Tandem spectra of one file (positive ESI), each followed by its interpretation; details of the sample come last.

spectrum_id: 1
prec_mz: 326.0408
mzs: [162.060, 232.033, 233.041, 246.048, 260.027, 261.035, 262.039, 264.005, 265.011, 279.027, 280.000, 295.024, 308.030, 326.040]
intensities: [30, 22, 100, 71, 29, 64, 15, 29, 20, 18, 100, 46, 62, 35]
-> [M+H]+ of C11H11N5O3S2, probably Urothion, CSc1c(C(O)CO)sc2nc3nc(N)[nH]c(=O)c3nc12. tR 164 s.

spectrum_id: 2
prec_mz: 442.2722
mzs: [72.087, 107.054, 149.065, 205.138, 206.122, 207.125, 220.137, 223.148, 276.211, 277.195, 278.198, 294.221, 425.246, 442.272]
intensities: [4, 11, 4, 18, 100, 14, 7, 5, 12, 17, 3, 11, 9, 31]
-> Ion formula probably C25H36N3O4+. A better scan would help confirm this. Some main peaks are unassigned, so the spectrum may be mixed. tR 203 s.

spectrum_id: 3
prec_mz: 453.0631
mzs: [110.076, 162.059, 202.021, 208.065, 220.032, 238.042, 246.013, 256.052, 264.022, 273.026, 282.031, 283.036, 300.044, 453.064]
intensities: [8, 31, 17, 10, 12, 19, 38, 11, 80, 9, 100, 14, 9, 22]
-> Tentative formulas, best first: C18H17N2O10S+ 0.12. tR 164 s.

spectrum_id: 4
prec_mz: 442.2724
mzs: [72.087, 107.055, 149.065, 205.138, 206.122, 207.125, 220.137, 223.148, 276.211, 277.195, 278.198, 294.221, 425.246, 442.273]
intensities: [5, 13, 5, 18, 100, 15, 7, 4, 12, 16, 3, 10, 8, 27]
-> Ion formula probably C25H36N3O4+. A better scan would help confirm this. Some main peaks are unassigned, so the spectrum may be mixed. tR 205 s.

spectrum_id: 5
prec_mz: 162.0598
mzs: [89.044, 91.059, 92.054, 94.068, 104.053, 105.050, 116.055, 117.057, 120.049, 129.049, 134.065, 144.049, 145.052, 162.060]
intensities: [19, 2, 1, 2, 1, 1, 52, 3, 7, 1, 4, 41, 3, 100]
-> C6H12NO2S+; most likely C6H11NO2S as [M+H]+. No structure assigned. tR 201 s.
Peak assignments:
116.055: C5H10NS+ (loss of CH2O2)
120.049: C4H10NOS+ (loss of C2H2O)
134.065: C5H12NOS+ (loss of CO)
144.049: C6H10NOS+ (loss of H2O)
162.060: precursor

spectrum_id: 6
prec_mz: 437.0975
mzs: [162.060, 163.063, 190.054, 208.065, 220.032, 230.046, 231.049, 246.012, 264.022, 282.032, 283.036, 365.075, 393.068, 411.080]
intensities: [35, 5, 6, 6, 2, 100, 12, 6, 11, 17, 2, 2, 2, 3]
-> Ion formula probably C20H18N2NaO8+. tR 163 s.
Peak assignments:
230.046: C12H8NO4+

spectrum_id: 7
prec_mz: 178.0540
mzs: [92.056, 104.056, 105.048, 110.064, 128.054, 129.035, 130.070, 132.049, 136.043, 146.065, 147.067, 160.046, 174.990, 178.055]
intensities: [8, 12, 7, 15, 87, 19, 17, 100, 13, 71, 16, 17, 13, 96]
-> Ion formula probably C6H12NO3S+. A better scan would help confirm this. tR 181 s.

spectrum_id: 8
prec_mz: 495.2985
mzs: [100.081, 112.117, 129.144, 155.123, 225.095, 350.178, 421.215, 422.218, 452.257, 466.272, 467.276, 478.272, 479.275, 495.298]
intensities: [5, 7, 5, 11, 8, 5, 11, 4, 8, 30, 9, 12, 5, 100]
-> C28H39N4O4+; most likely C28H38N4O4 as [M+H]+. No structure assigned. Likely class: Macrolactams. tR 197 s.
Structure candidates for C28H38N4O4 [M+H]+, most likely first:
O=C1CC2NCCCNCCCCN(CCCN1)C(=O)CCc1ccc(O)c(c1)Oc1ccc2cc1 (in silico) (0.17)
other (0.83)
Peak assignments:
350.178: C22H24NO3+
421.215: C25H29N2O4+ (loss of C3H10N2)
452.257: C26H34N3O4+ (loss of C2H5N)
466.272: C27H36N3O4+ (loss of CH3N)
478.272: C28H36N3O4+ (loss of NH3)
495.298: precursor

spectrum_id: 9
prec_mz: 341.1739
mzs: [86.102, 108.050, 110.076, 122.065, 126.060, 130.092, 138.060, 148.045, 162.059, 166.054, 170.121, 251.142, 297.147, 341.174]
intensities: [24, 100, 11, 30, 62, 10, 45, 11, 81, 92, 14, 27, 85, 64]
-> Likely metal adduct ion. tR 179 s.

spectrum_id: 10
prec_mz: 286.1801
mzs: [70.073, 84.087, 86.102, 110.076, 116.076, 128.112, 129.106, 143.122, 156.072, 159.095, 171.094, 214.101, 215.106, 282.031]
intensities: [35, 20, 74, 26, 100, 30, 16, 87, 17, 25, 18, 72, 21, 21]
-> Ion formula probably C13H24N3O4+. A better scan would help confirm this. Some main peaks are unassigned, so the spectrum may be mixed. tR 175 s.

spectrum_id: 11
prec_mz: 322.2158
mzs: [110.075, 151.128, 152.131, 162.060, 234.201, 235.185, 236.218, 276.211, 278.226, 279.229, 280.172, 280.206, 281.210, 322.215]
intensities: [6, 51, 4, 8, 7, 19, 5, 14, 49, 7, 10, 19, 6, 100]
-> Mass differences fit C2H2O to 280.206, CO2 to 278.226, CH2O2 to 276.211. tR 168 s.

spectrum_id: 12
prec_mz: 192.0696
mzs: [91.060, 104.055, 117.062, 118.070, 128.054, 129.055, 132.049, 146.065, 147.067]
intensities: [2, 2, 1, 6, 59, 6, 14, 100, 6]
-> Tentatively N-acetyl-dl-methionine, CSCCC(NC(C)=O)C(=O)O (C7H13NO3S, [M+H]+). Likely class: Carboxylic acids and derivatives. tR 182 s.
Structure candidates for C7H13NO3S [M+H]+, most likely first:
N-acetyl-dl-methionine, CSCCC(NC(C)=O)C(=O)O (0.52)
CC(=O)CNC(CCS)C(=O)O (0.05)
other (0.43)
Peak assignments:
118.070: C5H12NS+ (loss of C2H2O3)
128.054: C6H10NS+ (loss of CH2O2 + H2O)
132.049: C5H10NOS+ (loss of C2H4O2)
146.065: C6H12NOS+ (loss of CH2O2)

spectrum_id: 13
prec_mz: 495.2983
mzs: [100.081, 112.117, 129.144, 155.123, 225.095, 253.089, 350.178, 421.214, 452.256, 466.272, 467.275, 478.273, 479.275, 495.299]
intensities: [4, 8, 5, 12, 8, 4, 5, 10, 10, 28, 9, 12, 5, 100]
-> C28H39N4O4+; most likely C28H38N4O4 as [M+H]+. No structure assigned. Likely class: Macrolactams. tR 194 s.
Structure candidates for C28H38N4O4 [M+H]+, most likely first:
O=C1CC2NCCCNCCCCN(CCCN1)C(=O)CCc1ccc(O)c(c1)Oc1ccc2cc1 (in silico) (0.17)
other (0.83)
Peak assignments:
253.089: C16H13O3+
350.178: C22H24NO3+
421.214: C25H29N2O4+ (loss of C3H10N2)
452.256: C26H34N3O4+ (loss of C2H5N)
466.272: C27H36N3O4+ (loss of CH3N)
478.273: C28H36N3O4+ (loss of NH3)
495.299: precursor

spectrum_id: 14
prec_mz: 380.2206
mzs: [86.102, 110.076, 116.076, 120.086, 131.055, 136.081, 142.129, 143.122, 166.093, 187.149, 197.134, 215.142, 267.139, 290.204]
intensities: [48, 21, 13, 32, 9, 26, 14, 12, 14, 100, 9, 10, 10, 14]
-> The ion is C19H30N3O5+. A better scan would help confirm this. Some main peaks are unassigned, so the spectrum may be mixed. tR 211 s.

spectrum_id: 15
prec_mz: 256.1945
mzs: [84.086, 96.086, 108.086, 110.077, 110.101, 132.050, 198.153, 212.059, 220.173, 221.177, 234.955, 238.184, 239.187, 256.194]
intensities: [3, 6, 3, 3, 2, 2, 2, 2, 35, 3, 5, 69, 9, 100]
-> Ion formula probably C14H26NO3+. A better scan would help confirm this. tR 176 s.

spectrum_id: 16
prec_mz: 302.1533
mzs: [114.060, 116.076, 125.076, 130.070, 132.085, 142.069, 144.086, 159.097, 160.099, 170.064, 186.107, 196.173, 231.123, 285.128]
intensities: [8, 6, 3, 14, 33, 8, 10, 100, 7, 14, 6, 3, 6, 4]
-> Ion formula probably C16H20N3O3+. A better scan would help confirm this. Some main peaks are unassigned, so the spectrum may be mixed. tR 191 s.

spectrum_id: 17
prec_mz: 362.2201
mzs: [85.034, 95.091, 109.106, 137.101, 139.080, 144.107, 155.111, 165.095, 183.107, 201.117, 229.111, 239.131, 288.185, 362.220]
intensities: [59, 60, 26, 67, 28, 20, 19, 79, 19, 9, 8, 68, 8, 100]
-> Ion formula probably C17H32NO7+. Some main peaks are unassigned, so the spectrum may be mixed. tR 179 s.

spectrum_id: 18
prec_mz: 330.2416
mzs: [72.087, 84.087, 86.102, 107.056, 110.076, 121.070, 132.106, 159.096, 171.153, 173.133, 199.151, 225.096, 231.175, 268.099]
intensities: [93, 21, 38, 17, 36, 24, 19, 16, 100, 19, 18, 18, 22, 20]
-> Ion formula probably C16H32N3O4+. Some main peaks are unassigned, so the spectrum may be mixed. tR 196 s.

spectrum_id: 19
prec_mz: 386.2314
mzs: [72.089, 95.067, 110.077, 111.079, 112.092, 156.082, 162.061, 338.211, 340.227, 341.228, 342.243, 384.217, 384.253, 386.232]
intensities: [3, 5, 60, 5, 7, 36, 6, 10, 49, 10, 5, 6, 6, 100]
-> Ion formula probably C18H32N3O6+. A better scan would help confirm this. tR 168 s.
Peak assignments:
156.082: C11H10N+
338.211: C17H28N3O4+ (loss of CH4O2)
340.227: C17H30N3O4+ (loss of CH2O2)
342.243: C17H32N3O4+ (loss of CO2)
386.232: precursor

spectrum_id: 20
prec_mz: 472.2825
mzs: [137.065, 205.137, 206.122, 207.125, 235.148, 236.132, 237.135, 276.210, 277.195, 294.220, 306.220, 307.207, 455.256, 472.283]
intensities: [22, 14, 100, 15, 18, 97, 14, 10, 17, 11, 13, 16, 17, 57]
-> Ion formula probably C26H38N3O5+. tR 210 s.
Structure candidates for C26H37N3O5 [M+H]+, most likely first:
COc1cc(CCC(=O)NCCCN(CCCCN)C(=O)CCc2ccc(O)cc2)ccc1O (in silico) (0.07)
COc1cc(CCC(=O)NCCCCNCCCNC(=O)CCc2ccc(O)cc2)ccc1O (in silico) (0.03)
other (0.90)
Peak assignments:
235.148: C18H19+
276.210: C16H26N3O+
294.220: C16H28N3O2+
307.207: C22H27O+
455.256: C26H35N2O5+ (loss of NH3)
472.283: precursor

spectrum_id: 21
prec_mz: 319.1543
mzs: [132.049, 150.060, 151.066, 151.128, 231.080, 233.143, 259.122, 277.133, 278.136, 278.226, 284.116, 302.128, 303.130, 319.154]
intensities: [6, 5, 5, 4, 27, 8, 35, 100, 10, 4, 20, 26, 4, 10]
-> Ion formula probably C14H19N6O3+. A better scan would help confirm this. tR 173 s.
Peak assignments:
259.122: C13H15N4O2+ (loss of CH4N2O)
277.133: C13H17N4O3+ (loss of CH2N2)
284.116: C14H14N5O2+ (loss of H2O + NH3)
302.128: C14H16N5O3+ (loss of NH3)
319.154: precursor

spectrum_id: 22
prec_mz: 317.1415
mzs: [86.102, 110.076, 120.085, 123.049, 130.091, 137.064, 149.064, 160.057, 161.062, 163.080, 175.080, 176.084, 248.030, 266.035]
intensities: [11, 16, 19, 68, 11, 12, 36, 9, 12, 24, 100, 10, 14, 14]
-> Ion formula probably C18H21O5+. A better scan would help confirm this. Some main peaks are unassigned, so the spectrum may be mixed. tR 189 s.

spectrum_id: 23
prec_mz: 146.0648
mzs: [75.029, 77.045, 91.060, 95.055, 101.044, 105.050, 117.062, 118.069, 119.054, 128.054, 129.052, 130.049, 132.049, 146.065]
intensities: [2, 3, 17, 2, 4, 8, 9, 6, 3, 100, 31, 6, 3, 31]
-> C6H12NOS+; most likely C6H11NOS as [M+H]+. No structure assigned. A better scan would help confirm this. tR 184 s.
Peak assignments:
91.060: C4H11S+ (loss of C2HNO)
118.069: C5H12NS+ (loss of CO)
128.054: C6H10NS+ (loss of H2O)
146.065: precursor

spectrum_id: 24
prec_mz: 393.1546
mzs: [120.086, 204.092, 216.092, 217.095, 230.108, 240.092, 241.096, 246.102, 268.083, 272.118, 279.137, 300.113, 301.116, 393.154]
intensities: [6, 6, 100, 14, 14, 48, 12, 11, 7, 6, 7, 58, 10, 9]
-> Tentatively COC(=O)NC(C(=O)OC)C(O)Cc1c(C)nc2n(C)c3nc[nH]c3c(=O)n12 (C16H20N6O6, [M+H]+). Likely class: Carboxylic acids and derivatives. tR 189 s.
Structure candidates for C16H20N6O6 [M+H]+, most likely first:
COC(=O)NC(C(=O)OC)C(O)Cc1c(C)nc2n(C)c3nc[nH]c3c(=O)n12 (0.64)
COC(=O)NC(CC(O)c1c(C)nc2n(C)c3nc[nH]c3c(=O)n12)C(=O)OC (in silico) (0.03)
other (0.33)
Peak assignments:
272.118: C13H14N5O2+
300.113: C14H14N5O3+ (loss of C2H7NO3)
393.154: precursor

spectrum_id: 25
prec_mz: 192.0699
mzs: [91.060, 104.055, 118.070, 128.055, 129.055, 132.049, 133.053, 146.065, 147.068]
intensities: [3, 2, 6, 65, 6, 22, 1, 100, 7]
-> Tentatively N-acetyl-dl-methionine, CSCCC(NC(C)=O)C(=O)O (C7H13NO3S, [M+H]+). Likely class: Carboxylic acids and derivatives. tR 185 s.
Structure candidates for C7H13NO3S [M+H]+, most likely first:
N-acetyl-dl-methionine, CSCCC(NC(C)=O)C(=O)O (0.52)
CC(=O)CNC(CCS)C(=O)O (0.05)
other (0.43)
Peak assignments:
118.070: C5H12NS+ (loss of C2H2O3)
128.055: C6H10NS+ (loss of CH2O2 + H2O)
132.049: C5H10NOS+ (loss of C2H4O2)
146.065: C6H12NOS+ (loss of CH2O2)

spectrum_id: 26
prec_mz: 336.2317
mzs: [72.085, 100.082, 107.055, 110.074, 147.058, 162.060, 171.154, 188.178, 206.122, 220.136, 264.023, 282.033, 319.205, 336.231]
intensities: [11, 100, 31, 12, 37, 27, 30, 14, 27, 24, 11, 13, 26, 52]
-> Ion formula probably C18H30N3O3+. A better scan would help confirm this. Some main peaks are unassigned, so the spectrum may be mixed. tR 167 s.

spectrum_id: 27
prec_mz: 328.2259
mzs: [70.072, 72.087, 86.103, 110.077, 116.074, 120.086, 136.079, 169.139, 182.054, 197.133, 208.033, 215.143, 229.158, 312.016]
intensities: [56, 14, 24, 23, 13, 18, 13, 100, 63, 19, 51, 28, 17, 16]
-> Ion formula probably C16H30N3O4+. A better scan would help confirm this. Some main peaks are unassigned, so the spectrum may be mixed. tR 188 s.

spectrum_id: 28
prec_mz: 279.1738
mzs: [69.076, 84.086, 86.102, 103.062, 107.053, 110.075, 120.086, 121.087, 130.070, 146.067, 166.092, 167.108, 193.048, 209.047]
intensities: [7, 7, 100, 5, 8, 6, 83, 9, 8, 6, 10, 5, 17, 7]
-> Ion formula probably C15H23N2O3+. A better scan would help confirm this. Some main peaks are unassigned, so the spectrum may be mixed. tR 194 s.

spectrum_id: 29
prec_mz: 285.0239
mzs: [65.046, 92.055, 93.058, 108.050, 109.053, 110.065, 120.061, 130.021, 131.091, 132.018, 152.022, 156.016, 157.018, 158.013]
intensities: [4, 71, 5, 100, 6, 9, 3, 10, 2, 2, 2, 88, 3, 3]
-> [M+H]+ of C10H9ClN4O2S, probably Sulfachloropyridazine, Nc1ccc(S(=O)(=O)Nc2ccc(Cl)nn2)cc1. Some main peaks are unassigned, so the spectrum may be mixed. tR 207 s.

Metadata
Sample origin: Mus musculus
Instrument: impact
Preparation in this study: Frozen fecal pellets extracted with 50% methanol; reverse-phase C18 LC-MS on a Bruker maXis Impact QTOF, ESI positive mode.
This injection: material: feces; time: day 0 post-infection; treatment: uninfected control; extract: 50% methanol; health: healthy; infection phase: pre; method: LC-MS C18 positive ESI, maXis Impact; latitude and longitude as deposited: 32.84 N, 117.26 W
MassIVE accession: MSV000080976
